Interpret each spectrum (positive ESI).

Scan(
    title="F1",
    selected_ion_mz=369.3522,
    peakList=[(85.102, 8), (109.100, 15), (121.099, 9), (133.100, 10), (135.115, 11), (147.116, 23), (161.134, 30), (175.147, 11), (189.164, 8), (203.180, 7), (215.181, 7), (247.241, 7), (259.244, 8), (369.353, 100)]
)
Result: Low-mass fragments fit 147.116 C11H15+, 133.100 C10H13+, 109.100 C8H13+. Retention 9.6 min.

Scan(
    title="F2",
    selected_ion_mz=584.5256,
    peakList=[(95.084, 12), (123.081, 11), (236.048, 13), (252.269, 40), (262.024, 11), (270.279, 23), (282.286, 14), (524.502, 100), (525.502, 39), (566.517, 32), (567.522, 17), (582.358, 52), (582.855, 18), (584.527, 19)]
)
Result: Best ion formula, uncertain: C35H70NO5+. Retention 9.8 min.

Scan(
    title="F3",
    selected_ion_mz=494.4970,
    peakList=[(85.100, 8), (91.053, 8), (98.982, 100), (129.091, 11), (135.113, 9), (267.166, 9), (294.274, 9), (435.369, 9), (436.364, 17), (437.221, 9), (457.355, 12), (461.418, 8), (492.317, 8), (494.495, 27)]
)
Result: Low-mass fragments fit 135.113 C5H15N2O2+, 85.100 C6H13+. Retention 9.8 min.

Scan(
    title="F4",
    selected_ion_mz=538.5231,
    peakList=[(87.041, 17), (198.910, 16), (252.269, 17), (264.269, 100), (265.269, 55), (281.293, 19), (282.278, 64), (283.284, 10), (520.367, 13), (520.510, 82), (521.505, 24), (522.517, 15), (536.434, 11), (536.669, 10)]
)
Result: Losses from the precursor: H2O to 520.510. Retention 9.8 min.

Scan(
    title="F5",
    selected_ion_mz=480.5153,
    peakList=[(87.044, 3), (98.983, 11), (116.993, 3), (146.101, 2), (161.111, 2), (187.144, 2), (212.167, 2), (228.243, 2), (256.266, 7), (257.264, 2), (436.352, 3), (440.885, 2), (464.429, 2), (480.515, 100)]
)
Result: Best ion formula, uncertain: C32H66NO+. This scan alone may not settle the call. Retention 9.5 min.

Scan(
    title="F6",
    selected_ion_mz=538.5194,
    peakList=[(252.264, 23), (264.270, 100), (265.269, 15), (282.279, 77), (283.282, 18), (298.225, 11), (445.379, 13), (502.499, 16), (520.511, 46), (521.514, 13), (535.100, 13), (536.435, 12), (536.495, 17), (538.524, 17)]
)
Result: Composition C34H68NO3+; not identified further. Retention 9.8 min.

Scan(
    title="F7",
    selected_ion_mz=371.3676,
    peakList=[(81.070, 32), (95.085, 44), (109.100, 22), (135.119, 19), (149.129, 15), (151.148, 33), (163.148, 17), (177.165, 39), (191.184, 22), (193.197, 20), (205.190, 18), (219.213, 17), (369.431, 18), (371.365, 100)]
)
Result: Composition C27H47+; not identified further. Retention 9.9 min.

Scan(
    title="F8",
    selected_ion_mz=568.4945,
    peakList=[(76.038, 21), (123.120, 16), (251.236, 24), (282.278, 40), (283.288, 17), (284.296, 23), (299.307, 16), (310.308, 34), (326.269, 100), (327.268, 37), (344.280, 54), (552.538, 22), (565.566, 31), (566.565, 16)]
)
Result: Composition C34H66NO5+; not identified further. This scan alone may not settle the call. Retention 9.7 min.

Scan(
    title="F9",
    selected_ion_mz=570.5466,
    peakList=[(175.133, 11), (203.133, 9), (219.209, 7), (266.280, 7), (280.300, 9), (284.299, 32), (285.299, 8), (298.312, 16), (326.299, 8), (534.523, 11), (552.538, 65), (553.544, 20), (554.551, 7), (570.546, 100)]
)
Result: Best ion formula, uncertain: C35H72NO4+. Retention 9.7 min.

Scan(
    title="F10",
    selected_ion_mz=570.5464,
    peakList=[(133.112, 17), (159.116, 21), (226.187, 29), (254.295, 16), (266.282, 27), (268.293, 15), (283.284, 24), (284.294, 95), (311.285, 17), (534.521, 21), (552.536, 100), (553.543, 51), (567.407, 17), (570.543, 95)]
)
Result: Best ion formula, uncertain: C35H72NO4+. Retention 9.6 min.

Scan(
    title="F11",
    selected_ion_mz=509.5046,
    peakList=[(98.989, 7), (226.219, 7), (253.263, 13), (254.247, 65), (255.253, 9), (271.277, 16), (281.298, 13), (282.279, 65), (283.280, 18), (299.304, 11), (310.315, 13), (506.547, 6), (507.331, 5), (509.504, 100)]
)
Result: Best ion formula, uncertain: C32H65N2O2+. This scan alone may not settle the call. Estimated probability 0.77. Retention 9.7 min.
Annotated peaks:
- 509.504: C32H65N2O2+ precursor
- 299.304: C18H39N2O+
- 282.279: C18H36NO+
- 254.247: C16H32NO+
- 253.263: C16H33N2+
Ranked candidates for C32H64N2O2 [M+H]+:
- N-[2-(tetradecanoylamino)ethyl]hexadecanamide, CCCCCCCCCCCCCCCC(=O)NCCNC(=O)CCCCCCCCCCCCC (11%)
- N-[4-(tetradecanoylamino)butyl]tetradecanamide, CCCCCCCCCCCCCC(=O)NCCCCNC(=O)CCCCCCCCCCCCC (3%)
- something else (86%)

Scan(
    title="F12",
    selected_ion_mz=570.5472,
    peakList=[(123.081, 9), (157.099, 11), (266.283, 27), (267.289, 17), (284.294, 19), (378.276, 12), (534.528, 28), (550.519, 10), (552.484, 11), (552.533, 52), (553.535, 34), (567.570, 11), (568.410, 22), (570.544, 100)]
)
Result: Composition C35H72NO4+; not identified further. This scan alone may not settle the call. Retention 9.6 min.

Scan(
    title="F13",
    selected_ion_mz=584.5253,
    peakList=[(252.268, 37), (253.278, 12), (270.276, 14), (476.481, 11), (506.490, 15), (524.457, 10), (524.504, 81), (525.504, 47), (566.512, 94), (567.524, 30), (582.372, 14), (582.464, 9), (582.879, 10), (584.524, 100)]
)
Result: Best ion formula, uncertain: C35H70NO5+. This scan alone may not settle the call. Retention 9.6 min.

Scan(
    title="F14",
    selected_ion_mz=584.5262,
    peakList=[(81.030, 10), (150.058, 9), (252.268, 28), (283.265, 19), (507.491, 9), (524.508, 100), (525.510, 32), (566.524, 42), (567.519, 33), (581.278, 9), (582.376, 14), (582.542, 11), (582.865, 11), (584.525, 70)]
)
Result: Best ion formula, uncertain: C35H70NO5+. This scan alone may not settle the call. Retention 9.6 min.

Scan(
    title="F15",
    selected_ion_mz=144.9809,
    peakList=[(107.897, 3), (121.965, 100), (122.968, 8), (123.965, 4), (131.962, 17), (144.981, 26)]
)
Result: Likely inorganic or metal-containing ion. Estimated probability 0.80. Retention 9.8 min.

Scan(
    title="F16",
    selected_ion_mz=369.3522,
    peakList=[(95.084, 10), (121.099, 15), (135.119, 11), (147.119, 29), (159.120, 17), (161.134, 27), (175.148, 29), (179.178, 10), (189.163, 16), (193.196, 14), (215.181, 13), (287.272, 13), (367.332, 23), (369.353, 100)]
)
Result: No annotation. Retention 9.6 min.

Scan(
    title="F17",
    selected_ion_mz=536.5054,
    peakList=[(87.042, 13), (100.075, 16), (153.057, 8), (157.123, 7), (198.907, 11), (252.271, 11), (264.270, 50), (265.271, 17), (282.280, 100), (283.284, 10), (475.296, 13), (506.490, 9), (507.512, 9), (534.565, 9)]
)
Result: Best ion formula, uncertain: C34H66NO3+. Retention 9.5 min.

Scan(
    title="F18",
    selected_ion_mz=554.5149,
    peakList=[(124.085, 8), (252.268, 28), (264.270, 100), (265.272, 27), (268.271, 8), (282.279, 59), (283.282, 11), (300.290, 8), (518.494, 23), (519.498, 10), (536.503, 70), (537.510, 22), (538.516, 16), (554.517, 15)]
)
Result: Composition C34H68NO4+; not identified further. Likely class: Sphingolipids. This scan alone may not settle the call. Estimated probability 0.98. Retention 9.5 min.
Annotated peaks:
- 554.517: C34H68NO4+ precursor
- 536.503: C34H66NO3+
- 282.279: C18H36NO+
- 252.268: C17H34N+

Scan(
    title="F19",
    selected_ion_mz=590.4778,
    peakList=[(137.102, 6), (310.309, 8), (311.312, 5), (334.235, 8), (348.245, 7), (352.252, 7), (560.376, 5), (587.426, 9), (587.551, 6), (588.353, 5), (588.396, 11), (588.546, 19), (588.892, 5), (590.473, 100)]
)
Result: Best ion formula, uncertain: C34H65NNaO5+. This ion alone may not settle the call. Retention 9.7 min.

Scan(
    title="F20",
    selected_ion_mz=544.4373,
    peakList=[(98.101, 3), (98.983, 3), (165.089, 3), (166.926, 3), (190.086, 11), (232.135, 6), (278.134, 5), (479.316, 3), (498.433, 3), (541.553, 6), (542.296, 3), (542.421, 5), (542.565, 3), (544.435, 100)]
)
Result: Best ion formula, uncertain: C34H58NO4+. This scan alone may not settle the call. Retention 9.8 min.

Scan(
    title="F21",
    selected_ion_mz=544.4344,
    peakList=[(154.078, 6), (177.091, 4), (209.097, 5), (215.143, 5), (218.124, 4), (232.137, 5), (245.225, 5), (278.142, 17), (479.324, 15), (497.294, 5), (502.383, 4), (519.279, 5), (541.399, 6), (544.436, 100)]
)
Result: Best ion formula, uncertain: C34H58NO4+. This scan alone may not settle the call. Retention 9.7 min.

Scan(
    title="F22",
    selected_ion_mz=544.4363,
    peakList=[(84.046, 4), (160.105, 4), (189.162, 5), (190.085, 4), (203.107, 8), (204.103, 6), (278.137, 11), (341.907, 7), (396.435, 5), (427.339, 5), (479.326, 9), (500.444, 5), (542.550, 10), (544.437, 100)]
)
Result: Best ion formula, uncertain: C34H58NO4+. Retention 9.8 min.

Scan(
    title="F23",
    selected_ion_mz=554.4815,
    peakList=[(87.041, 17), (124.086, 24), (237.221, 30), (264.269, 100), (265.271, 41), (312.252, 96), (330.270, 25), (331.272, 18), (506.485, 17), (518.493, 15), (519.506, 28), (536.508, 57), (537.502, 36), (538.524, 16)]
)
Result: Low-mass fragments fit 124.086 C6H10N3+. Retention 9.5 min.

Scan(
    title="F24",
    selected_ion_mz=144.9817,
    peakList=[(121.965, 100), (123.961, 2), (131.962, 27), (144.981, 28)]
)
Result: Likely inorganic or metal-containing ion. Estimated probability 0.80. Retention 9.8 min.

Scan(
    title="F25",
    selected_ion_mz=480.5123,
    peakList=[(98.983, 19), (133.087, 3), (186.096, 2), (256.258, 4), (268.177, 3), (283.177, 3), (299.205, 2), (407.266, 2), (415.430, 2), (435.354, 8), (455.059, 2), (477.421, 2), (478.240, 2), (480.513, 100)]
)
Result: Best ion formula, uncertain: C32H66NO+. This scan alone may not settle the call. Retention 9.5 min.

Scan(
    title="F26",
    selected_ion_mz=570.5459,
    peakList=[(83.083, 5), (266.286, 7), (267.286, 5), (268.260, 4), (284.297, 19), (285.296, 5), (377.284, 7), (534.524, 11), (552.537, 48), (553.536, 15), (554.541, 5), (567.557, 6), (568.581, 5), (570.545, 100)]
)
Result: Best ion formula, uncertain: C35H72NO4+. Retention 9.6 min.

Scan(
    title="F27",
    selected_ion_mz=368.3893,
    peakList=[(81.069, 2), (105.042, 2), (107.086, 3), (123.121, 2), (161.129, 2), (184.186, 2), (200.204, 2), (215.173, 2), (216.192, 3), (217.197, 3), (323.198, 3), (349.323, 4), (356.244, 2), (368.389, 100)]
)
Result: Composition C24H50NO+; not identified further. This scan alone may not settle the call. Retention 9.5 min.

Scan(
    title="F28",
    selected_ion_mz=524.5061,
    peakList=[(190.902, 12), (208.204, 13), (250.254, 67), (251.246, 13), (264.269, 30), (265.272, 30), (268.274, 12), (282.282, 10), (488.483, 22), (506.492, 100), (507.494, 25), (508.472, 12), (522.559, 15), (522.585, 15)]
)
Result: Composition C33H66NO3+; not identified further. This scan alone may not settle the call. Retention 9.6 min.

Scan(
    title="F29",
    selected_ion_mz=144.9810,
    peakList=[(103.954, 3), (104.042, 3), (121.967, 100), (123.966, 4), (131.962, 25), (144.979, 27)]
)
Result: Likely inorganic or metal-containing ion. Estimated probability 0.80. Retention 9.8 min.

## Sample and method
Organism or sample type: Homo sapiens
Mass spectrometer: maXis impact HD
Method: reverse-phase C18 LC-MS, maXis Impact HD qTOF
Material: stool (fecal swab)
Extract: 90% ethanol-water
Title: American Gut Phase 1 - Metabolomics
